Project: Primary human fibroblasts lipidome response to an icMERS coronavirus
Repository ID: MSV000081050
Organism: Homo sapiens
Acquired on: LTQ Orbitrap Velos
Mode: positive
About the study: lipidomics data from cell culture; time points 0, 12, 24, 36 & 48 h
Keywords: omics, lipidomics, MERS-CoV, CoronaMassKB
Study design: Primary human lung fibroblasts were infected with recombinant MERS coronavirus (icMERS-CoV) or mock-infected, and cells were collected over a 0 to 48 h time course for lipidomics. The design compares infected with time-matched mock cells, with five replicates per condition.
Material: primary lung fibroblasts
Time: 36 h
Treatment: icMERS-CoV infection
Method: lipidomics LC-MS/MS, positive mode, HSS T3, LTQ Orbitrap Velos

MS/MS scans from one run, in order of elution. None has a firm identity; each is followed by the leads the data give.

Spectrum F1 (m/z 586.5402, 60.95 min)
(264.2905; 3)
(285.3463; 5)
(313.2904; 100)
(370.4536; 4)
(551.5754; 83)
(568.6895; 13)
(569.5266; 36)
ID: Composition C35H72NO5+; not identified further. Much of the strong signal is not assigned to this ion.

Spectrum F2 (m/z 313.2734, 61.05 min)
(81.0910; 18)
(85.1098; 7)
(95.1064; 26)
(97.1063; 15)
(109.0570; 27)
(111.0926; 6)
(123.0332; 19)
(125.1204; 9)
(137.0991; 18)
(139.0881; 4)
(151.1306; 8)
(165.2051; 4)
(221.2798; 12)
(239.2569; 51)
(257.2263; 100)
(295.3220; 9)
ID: Best ion formula, uncertain: C19H37O3+. Possibly formed in the source.

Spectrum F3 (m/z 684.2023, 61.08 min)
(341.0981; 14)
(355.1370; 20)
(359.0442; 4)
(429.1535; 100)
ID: Reads as siloxane background ion. This scan alone may not settle the call. Estimated probability 0.93.
